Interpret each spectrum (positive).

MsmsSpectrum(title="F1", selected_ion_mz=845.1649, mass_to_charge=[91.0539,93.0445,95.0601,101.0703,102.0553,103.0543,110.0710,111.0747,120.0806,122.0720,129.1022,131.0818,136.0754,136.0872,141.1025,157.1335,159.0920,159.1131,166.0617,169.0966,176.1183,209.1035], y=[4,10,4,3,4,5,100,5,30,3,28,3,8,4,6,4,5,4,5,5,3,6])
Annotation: Small ions: 141.1025 C7H13N2O+, 136.0754 C8H10NO+, 129.1022 C6H13N2O+, 120.0806 C8H10N+, 110.0710 C5H8N3+, 93.0445 C5H5N2+. Possible markers: 120.0806 (phenylalanine immonium), 110.0710 (histidine immonium). It comes off at 1001 s. CE 50.

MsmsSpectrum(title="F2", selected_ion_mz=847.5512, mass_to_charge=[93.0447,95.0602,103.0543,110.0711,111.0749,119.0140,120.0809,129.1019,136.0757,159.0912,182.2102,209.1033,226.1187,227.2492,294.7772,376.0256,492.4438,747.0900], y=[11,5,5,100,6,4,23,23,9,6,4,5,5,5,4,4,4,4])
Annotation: Small ions: 159.0912 C10H11N2+, 136.0757 C8H10NO+, 129.1019 C6H13N2O+, 120.0809 C8H10N+, 110.0711 C5H8N3+, 95.0602 C5H7N2+, 93.0447 C5H5N2+. Possible markers: 120.0809 (phenylalanine immonium), 110.0711 (histidine immonium). It comes off at 1001 s. CE 50.

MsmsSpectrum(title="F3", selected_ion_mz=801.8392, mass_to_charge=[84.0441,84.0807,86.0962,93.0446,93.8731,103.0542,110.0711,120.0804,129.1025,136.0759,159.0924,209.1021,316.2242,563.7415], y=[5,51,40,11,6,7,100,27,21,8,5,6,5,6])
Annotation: Small ions: 136.0759 C8H10NO+, 129.1025 C6H13N2O+, 120.0804 C8H10N+, 110.0711 C5H8N3+, 103.0542 C8H7+, 93.0446 C5H5N2+, 86.0962 C5H12N+, 84.0807 C5H10N+, 84.0441 C4H6NO+. Possible markers: 120.0804 (phenylalanine immonium), 110.0711 (histidine immonium), 86.0962 (leucine or isoleucine immonium). The spectrum may be mixed. It comes off at 1001 s. CE 50.

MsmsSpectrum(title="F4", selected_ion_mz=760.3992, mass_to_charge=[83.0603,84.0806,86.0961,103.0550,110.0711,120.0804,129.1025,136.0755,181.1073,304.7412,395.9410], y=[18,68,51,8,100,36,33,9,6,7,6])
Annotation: Small ions: 136.0755 C8H10NO+, 129.1025 C6H13N2O+, 120.0804 C8H10N+, 110.0711 C5H8N3+, 86.0961 C5H12N+, 84.0806 C5H10N+, 83.0603 C4H7N2+. Possible markers: 120.0804 (phenylalanine immonium), 110.0711 (histidine immonium), 86.0961 (leucine or isoleucine immonium). The spectrum may be mixed. It comes off at 1001 s. CE 50.

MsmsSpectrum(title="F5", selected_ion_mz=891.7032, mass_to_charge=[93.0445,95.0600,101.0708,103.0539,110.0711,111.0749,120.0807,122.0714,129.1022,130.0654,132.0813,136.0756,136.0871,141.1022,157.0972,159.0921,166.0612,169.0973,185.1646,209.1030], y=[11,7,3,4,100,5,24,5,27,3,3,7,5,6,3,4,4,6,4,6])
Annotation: Small ions: 169.0973 C8H13N2O2+, 141.1022 C7H13N2O+, 136.0756 C8H10NO+, 129.1022 C6H13N2O+, 122.0714 C6H8N3+, 120.0807 C8H10N+, 110.0711 C5H8N3+, 95.0600 C5H7N2+, 93.0445 C5H5N2+. Possible markers: 120.0807 (phenylalanine immonium), 110.0711 (histidine immonium). The spectrum may be mixed. It comes off at 1001 s. CE 50.

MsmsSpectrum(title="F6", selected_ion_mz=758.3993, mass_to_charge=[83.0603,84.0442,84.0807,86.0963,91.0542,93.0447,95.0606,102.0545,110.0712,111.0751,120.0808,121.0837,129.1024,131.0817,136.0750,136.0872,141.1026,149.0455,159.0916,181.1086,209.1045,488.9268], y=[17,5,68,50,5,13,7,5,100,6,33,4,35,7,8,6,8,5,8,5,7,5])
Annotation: Small ions: 159.0916 C10H11N2+, 136.0872 C7H10N3+, 131.0817 C5H11N2O2+, 129.1024 C6H13N2O+, 120.0808 C8H10N+, 110.0712 C5H8N3+, 95.0606 C5H7N2+, 93.0447 C5H5N2+, 86.0963 C5H12N+, 84.0807 C5H10N+, 84.0442 C4H6NO+, 83.0603 C4H7N2+. Possible markers: 120.0808 (phenylalanine immonium), 110.0712 (histidine immonium), 86.0963 (leucine or isoleucine immonium). Tentative formulas, best first: C43H56N3O9+, score 0.21. The spectrum may be mixed. It comes off at 1002 s. CE 50.

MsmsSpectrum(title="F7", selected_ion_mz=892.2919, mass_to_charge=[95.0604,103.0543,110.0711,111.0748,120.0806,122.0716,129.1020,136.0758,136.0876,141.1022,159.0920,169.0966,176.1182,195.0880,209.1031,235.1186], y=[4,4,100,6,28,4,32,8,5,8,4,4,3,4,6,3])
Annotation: Small ions: 141.1022 C7H13N2O+, 136.0758 C8H10NO+, 129.1020 C6H13N2O+, 120.0806 C8H10N+, 110.0711 C5H8N3+. Possible markers: 120.0806 (phenylalanine immonium), 110.0711 (histidine immonium). The spectrum may be mixed. It comes off at 1002 s. CE 50.

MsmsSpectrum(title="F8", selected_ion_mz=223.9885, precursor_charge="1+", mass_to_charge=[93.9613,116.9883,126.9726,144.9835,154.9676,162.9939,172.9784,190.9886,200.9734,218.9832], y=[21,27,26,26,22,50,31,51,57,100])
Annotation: Reads as inorganic or metal-containing ion. A better scan would help confirm this. Confidence 0.78. It comes off at 1002 s. CE 50.

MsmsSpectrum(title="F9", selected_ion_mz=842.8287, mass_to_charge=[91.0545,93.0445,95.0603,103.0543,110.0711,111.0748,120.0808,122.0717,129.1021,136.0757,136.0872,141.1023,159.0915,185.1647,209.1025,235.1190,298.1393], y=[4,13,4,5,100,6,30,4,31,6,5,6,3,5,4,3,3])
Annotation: Small ions: 141.1023 C7H13N2O+, 136.0872 C7H10N3+, 136.0757 C8H10NO+, 129.1021 C6H13N2O+, 120.0808 C8H10N+, 110.0711 C5H8N3+, 103.0543 C8H7+, 93.0445 C5H5N2+. Possible markers: 120.0808 (phenylalanine immonium), 110.0711 (histidine immonium). The spectrum may be mixed. It comes off at 1002 s. CE 50.

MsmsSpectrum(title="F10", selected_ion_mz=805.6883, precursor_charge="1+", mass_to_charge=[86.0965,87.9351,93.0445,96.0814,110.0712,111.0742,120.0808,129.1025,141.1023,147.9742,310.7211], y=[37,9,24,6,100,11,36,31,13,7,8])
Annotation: Small ions: 141.1023 C7H13N2O+, 129.1025 C6H13N2O+, 120.0808 C8H10N+, 110.0712 C5H8N3+, 93.0445 C5H5N2+, 86.0965 C5H12N+. Possible markers: 120.0808 (phenylalanine immonium), 110.0712 (histidine immonium), 86.0965 (leucine or isoleucine immonium). It comes off at 1002 s. CE 50.

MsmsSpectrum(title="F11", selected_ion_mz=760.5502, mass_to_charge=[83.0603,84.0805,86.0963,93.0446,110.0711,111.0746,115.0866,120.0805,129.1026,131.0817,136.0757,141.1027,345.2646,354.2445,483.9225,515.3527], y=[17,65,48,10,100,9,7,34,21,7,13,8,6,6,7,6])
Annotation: Small ions: 136.0757 C8H10NO+, 131.0817 C5H11N2O2+, 129.1026 C6H13N2O+, 120.0805 C8H10N+, 115.0866 C5H11N2O+, 110.0711 C5H8N3+, 93.0446 C5H5N2+, 86.0963 C5H12N+, 84.0805 C5H10N+, 83.0603 C4H7N2+. Possible markers: 120.0805 (phenylalanine immonium), 110.0711 (histidine immonium), 86.0963 (leucine or isoleucine immonium). The spectrum may be mixed. It comes off at 1002 s. CE 50.

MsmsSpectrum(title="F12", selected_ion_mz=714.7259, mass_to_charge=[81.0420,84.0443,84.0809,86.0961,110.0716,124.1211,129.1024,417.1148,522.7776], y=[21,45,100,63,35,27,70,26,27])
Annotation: Small ions: 129.1024 C6H13N2O+, 110.0716 C5H8N3+, 86.0961 C5H12N+, 84.0809 C5H10N+, 84.0443 C4H6NO+. Possible markers: 110.0716 (histidine immonium), 86.0961 (leucine or isoleucine immonium), 84.0809 (lysine or pipecolate immonium). The spectrum may be mixed. It comes off at 1002 s. CE 50.

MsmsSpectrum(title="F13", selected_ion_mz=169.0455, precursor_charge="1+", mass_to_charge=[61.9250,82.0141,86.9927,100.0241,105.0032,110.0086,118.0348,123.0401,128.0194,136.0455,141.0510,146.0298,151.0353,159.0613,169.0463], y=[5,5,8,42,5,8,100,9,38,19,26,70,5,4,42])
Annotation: Likely magnesium adduct ion: MgC5H9N2O3+. Confidence 0.91. It comes off at 1003 s. CE 50.

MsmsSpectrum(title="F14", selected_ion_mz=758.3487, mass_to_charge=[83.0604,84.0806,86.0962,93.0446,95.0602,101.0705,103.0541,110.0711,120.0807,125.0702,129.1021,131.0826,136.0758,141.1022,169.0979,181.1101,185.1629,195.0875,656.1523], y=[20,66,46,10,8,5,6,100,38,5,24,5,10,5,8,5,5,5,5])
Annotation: Small ions: 136.0758 C8H10NO+, 129.1021 C6H13N2O+, 120.0807 C8H10N+, 110.0711 C5H8N3+, 103.0541 C8H7+, 95.0602 C5H7N2+, 93.0446 C5H5N2+, 86.0962 C5H12N+, 84.0806 C5H10N+, 83.0604 C4H7N2+. Possible markers: 120.0807 (phenylalanine immonium), 110.0711 (histidine immonium), 86.0962 (leucine or isoleucine immonium). The spectrum may be mixed. It comes off at 1003 s. CE 50.

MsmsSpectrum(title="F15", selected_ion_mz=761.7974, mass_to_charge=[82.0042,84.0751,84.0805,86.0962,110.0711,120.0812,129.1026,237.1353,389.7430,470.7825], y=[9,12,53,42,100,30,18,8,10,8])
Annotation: Small ions: 110.0711 C5H8N3+, 86.0962 C5H12N+, 84.0805 C5H10N+. Possible markers: 110.0711 (histidine immonium), 86.0962 (leucine or isoleucine immonium), 84.0805 (lysine or pipecolate immonium). The spectrum may be mixed. It comes off at 1003 s. CE 50.

MsmsSpectrum(title="F16", selected_ion_mz=111.0914, mass_to_charge=[56.8342,57.3431,61.5365,70.0650,111.0915], y=[1,2,2,20,100], label=["","","","C4H8N+ (loss of C2H3N)","C6H11N2+ precursor"])
Annotation: Ion formula C6H11N2+; adduct and structure open. A better scan would help confirm this. Confidence 0.97. It comes off at 1003 s. CE 50.

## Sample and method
Organism or sample type: Homo sapiens (uninfected)
Instrument: Thermo Orbitrap Exploris 240
Material: red blood cells
Dose: 41 µM
Time: 12 h
Health: uninfected
Sample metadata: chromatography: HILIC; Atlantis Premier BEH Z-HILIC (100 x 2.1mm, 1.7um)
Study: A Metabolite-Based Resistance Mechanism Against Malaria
